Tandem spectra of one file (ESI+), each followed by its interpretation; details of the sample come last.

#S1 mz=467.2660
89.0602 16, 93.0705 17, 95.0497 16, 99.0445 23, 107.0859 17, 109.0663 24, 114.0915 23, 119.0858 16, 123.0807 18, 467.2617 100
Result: Small ions: 123.0807 C8H11O+, 119.0858 C9H11+, 114.0915 C6H12NO+, 107.0859 C8H11+, 99.0445 C5H7O2+, 95.0497 C6H7O+, 93.0705 C7H9+, 89.0602 C4H9O2+. Observed at 202 s.

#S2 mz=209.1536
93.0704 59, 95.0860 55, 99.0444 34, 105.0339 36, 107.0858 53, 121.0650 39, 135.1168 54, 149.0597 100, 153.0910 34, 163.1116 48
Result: Fragments: 163.1116 C11H15O+, 135.1168 C10H15+, 121.0650 C8H9O+, 107.0858 C8H11+, 95.0860 C7H11+, 93.0704 C7H9+. The ion is C13H21O2+. Observed at 203 s.

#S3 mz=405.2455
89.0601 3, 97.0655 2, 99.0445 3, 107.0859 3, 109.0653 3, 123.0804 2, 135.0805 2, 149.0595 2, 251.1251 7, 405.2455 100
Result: Small ions: 135.0805 C9H11O+, 109.0653 C7H9O+, 107.0859 C8H11+, 99.0445 C5H7O2+, 97.0655 C6H9O+, 89.0601 C4H9O2+. Observed at 204 s.

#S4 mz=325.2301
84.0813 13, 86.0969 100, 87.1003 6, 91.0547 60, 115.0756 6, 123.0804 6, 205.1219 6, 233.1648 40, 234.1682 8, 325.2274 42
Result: Small ions: 115.0756 C6H11O2+, 91.0547 C7H7+, 86.0969 C5H12N+, 84.0813 C5H10N+. Observed at 206 s.

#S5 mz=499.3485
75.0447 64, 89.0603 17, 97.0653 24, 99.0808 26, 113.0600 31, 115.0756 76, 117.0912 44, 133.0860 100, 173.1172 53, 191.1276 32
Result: C24H51O10+; most likely C24H50O10 as [M+H]+. No structure assigned. Observed at 207 s.

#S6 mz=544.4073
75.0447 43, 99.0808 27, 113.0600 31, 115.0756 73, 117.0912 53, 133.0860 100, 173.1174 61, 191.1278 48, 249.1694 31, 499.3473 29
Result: Assigned ions: 191.1278 C9H19O4+, 173.1174 C9H17O3+, 117.0912 C6H13O2+, 115.0756 C6H11O2+, 113.0600 C6H9O2+, 75.0447 C3H7O2+. C26H58NO10+; most likely C26H54O10 as [M+NH4]+. No structure assigned. Observed at 208 s.

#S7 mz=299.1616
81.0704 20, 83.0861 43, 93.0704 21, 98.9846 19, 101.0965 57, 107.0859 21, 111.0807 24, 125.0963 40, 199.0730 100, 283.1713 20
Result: Main product ions: 199.0730 C6H16O5P+, 125.0963 C8H13O+, 111.0807 C7H11O+, 107.0859 C8H11+, 101.0965 C6H13O+, 83.0861 C6H11+. [M+H]+ of C12H27O6P; best candidate, uncertain: Bis(2-butoxyethyl) hydrogen phosphate, CCCCOCCOP(=O)(O)OCCOCCCC. Observed at 209 s.
Candidates for C12H27O6P [M+H]+, with the chance of each: Bis(2-butoxyethyl) hydrogen phosphate, CCCCOCCOP(=O)(O)OCCOCCCC (55%) | none of these (45%)

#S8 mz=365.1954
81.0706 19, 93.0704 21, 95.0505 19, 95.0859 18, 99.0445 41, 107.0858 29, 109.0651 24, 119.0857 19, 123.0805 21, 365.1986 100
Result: Small ions: 123.0805 C8H11O+, 119.0857 C9H11+, 109.0651 C7H9O+, 107.0858 C8H11+, 99.0445 C5H7O2+, 95.0859 C7H11+, 93.0704 C7H9+, 81.0706 C6H9+. Observed at 209 s.

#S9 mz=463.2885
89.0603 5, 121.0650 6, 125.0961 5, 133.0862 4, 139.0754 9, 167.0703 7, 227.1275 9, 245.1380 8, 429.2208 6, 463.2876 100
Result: Best ion formula, uncertain: C21H44NaO9+. This ion alone may not settle the call. Observed at 210 s.

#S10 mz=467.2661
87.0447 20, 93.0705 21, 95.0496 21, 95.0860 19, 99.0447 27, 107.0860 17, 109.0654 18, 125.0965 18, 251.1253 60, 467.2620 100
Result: Small ions: 125.0965 C8H13O+, 109.0654 C7H9O+, 107.0860 C8H11+, 99.0447 C5H7O2+, 95.0860 C7H11+, 95.0496 C6H7O+, 93.0705 C7H9+, 87.0447 C4H7O2+. Observed at 211 s.

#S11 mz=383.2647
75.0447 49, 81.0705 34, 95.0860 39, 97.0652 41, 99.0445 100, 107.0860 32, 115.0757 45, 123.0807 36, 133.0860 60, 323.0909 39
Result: Tentative formulas, best first: C19H35N4O4+ (score 0.29, explains 95%). Small ions: 123.0807 C8H11O+, 115.0757 C6H11O2+, 107.0860 C8H11+, 99.0445 C5H7O2+, 97.0652 C6H9O+, 95.0860 C7H11+, 81.0705 C6H9+, 75.0447 C3H7O2+. Observed at 213 s.

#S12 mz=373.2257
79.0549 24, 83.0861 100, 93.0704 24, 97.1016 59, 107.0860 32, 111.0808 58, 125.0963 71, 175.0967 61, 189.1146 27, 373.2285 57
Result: Small ions: 125.0963 C8H13O+, 111.0808 C7H11O+, 107.0860 C8H11+, 97.1016 C7H13+, 93.0704 C7H9+, 83.0861 C6H11+, 79.0549 C6H7+. Observed at 214 s.

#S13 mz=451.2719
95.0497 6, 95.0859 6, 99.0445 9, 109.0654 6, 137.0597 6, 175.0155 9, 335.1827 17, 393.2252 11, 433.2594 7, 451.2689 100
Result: Small ions: 109.0654 C7H9O+, 99.0445 C5H7O2+, 95.0859 C7H11+, 95.0497 C6H7O+. Observed at 215 s.

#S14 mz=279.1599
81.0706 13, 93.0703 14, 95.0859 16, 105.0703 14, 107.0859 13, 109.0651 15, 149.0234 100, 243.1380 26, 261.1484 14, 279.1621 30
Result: Assigned ions: 243.1380 C16H19O2+, 149.0234 C8H5O3+. C16H23O4+; most likely C16H22O4 as [M+H]+. No structure assigned. Observed at 218 s.
Candidates for C16H22O4 [M+H]+, with the chance of each: Dibutyl phthalate, CCCCOC(=O)c1ccccc1C(=O)OCCCC (27%) | Diisobutyl phthalate, CC(C)COC(=O)c1ccccc1C(=O)OCC(C)C (5%) | none of these (68%)

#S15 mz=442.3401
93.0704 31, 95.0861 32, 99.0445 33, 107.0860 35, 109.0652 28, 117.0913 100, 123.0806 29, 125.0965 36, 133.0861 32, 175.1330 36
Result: Likely PPG (7), CC(O)COC(C)COC(C)COC(C)COC(C)COC(C)COC(C)CO or a close isomer (C21H44O8, [M+NH4]+). Observed at 221 s.
Candidates for C21H44O8 [M+NH4]+, with the chance of each: PPG (7), CC(O)COC(C)COC(C)COC(C)COC(C)COC(C)COC(C)CO (42%) | OCCCOCCCOCCCOCCCOCCCOCCCOCCCO (10%) | CC(O)COCC(C)OCC(C)OCC(C)OCC(C)OCC(C)OCC(C)O (7%) | none of these (41%)

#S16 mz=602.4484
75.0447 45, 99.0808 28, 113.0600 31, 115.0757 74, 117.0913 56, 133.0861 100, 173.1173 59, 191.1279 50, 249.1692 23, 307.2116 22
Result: Peaks explained: 191.1279 C9H19O4+, 173.1173 C9H17O3+, 117.0913 C6H13O2+, 115.0757 C6H11O2+. Best ion formula, uncertain: C29H64NO11+. Observed at 222 s.

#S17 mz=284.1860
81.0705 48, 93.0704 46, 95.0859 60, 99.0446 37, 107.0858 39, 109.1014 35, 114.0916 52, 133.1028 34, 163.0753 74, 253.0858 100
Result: Best ion formula, uncertain: C15H26NO4+. A better scan would help confirm this. Observed at 223 s.

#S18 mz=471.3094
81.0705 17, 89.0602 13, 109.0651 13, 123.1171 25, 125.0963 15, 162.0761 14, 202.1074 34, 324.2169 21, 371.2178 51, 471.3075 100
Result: Small ions: 125.0963 C8H13O+, 123.1171 C9H15+, 109.0651 C7H9O+, 89.0602 C4H9O2+, 81.0705 C6H9+. Observed at 224 s.

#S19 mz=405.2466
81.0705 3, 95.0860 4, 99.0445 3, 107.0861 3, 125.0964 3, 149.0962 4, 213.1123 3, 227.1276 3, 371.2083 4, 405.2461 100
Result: Best ion formula, uncertain: C20H37O8+. Observed at 224 s.

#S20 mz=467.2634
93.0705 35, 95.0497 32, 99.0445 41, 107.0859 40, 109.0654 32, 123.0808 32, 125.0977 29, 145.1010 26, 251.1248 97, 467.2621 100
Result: Small ions: 145.1010 C11H13+, 123.0808 C8H11O+, 109.0654 C7H9O+, 107.0859 C8H11+, 99.0445 C5H7O2+, 95.0497 C6H7O+, 93.0705 C7H9+. Observed at 225 s.

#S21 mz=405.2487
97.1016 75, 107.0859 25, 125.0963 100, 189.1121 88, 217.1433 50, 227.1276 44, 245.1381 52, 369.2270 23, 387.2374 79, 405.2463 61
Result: Main product ions: 387.2374 C20H35O7+, 245.1381 C12H21O5+, 217.1433 C11H21O4+, 189.1121 C9H17O4+, 125.0963 C8H13O+, 97.1016 C7H13+. Best ion formula, uncertain: C20H37O8+. Observed at 230 s.

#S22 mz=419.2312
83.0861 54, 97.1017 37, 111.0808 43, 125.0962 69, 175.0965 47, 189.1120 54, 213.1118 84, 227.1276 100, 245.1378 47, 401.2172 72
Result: Small ions: 125.0962 C8H13O+, 111.0808 C7H11O+, 97.1017 C7H13+, 83.0861 C6H11+. Observed at 231 s.

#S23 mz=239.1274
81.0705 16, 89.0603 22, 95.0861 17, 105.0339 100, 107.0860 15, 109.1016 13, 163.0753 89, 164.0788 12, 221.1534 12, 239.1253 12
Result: Fragments: 163.0753 C10H11O2+, 107.0860 C8H11+, 105.0339 C7H5O+, 95.0861 C7H11+, 89.0603 C4H9O2+, 81.0705 C6H9+. C13H19O4+; most likely C13H18O4 as [M+H]+. No structure assigned. Observed at 233 s.
Candidates for C13H18O4 [M+H]+, with the chance of each: 1-(2-hydroxypropoxy)propan-2-yl benzoate, CC(O)COCC(C)OC(=O)c1ccccc1 (10%) | none of these (90%)

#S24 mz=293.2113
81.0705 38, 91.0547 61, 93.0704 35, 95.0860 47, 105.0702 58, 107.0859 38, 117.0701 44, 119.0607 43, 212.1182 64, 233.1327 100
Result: C18H29O3+; most likely C18H28O3 as [M+H]+. No structure assigned. Observed at 233 s.

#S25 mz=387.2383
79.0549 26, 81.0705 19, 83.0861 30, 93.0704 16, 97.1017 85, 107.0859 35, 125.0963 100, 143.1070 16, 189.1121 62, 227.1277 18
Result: Tentative formulas, best first: C20H35O7+ (score 0.83, explains 100%). The first would be C20H34O7 as [M+H]+. Assuming C20H35O7+: main product ions: 189.1121 C9H17O4+, 125.0963 C8H13O+, 107.0859 C8H11+, 97.1017 C7H13+. Observed at 234 s.

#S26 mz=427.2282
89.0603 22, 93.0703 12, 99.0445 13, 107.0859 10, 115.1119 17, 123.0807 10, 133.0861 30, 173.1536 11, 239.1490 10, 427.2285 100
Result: Best ion formula, uncertain: C20H36NaO8+. Observed at 234 s.

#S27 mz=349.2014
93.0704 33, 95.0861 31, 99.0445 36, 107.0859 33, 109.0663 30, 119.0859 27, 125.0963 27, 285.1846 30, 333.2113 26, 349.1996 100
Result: C20H29O5+; most likely C20H28O5 as [M+H]+. No structure assigned. A better scan would help confirm this. Observed at 235 s.
Candidates for C20H28O5 [M+H]+, with the chance of each: Gibberellin A53, C=C1CC23CC1(O)CCC2C1(C)CCCC(C)(C(=O)O)C1C3C(=O)O (8%) | Gibberellin A14, C=C1CC23CC1CCC2C1(C)CCC(O)C(C)(C(=O)O)C1C3C(=O)O (5%) | none of these (87%)

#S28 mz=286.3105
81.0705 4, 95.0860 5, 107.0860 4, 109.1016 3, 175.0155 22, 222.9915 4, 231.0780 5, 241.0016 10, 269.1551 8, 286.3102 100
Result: Best ion formula, uncertain: C18H40NO+. A better scan would help confirm this. Observed at 236 s.

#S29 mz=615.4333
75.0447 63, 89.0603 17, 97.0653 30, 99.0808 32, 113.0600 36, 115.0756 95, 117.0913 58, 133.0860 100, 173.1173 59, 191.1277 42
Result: C30H63O12+; most likely C30H62O12 as [M+H]+. No structure assigned. A better scan would help confirm this. Observed at 236 s.
Candidates for C30H62O12 [M+H]+, with the chance of each: CC(O)COC(C)COC(C)COCC(COCC(C)OCC(C)OCC(C)O)OCC(C)OCC(C)OCC(C)O (5%) | CC(CO)OCC(C)OCC(C)OCC(C)OCC(C)OCC(C)OCC(C)OCC(C)OCC(C)OCC(O)CO (in silico) (3%) | COCCOCC(O)COC(C)COC(C)COC(C)COC(C)COC(C)COC(C)COC(C)COC(C)CO (3%) | none of these (89%)

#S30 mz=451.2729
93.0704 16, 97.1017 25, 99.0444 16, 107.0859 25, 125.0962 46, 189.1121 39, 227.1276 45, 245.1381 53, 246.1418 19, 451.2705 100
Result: Best ion formula, uncertain: C21H40NO9+. Observed at 237 s.

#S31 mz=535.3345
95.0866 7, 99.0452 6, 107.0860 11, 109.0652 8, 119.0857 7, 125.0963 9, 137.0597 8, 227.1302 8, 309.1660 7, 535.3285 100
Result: Small ions: 125.0963 C8H13O+, 119.0857 C9H11+, 109.0652 C7H9O+, 107.0860 C8H11+. Observed at 237 s.

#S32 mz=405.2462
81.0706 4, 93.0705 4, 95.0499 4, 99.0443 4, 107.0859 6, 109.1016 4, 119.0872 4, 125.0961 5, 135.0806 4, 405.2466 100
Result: Best ion formula, uncertain: C20H37O8+. A better scan would help confirm this. Observed at 238 s.

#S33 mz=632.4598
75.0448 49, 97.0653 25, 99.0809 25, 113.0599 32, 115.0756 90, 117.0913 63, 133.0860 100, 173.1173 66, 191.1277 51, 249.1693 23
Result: [M+NH4]+ of C30H62O12; a weak lead is CC(O)COC(C)COC(C)COC(COCC(C)OCC(C)OC(C)CO)COCC(C)OCC(C)OC(C)CO or something close to it. Observed at 238 s.

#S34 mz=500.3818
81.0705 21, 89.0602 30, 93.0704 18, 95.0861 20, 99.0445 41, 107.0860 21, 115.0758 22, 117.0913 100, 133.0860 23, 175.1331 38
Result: Peaks explained: 175.1331 C9H19O3+, 117.0913 C6H13O2+, 99.0445 C5H7O2+, 89.0602 C4H9O2+. C24H54NO9+; most likely C24H50O9 as [M+NH4]+. No structure assigned. Observed at 240 s.
Candidates for C24H50O9 [M+NH4]+, with the chance of each: PPG (8), CC(O)COC(C)COC(C)COC(C)COC(C)COC(C)COC(C)COC(C)CO (10%) | none of these (90%)

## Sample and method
Source given for the study: environmental samples
Mass spectrometer: Q Exactive
Study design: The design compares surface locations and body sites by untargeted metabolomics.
Preparation in this study: Swab extracts analysed by LC-MS/MS on a Q Exactive.
Area: Driver
Material: car surface swab
Project: MS Human habitat Group 3
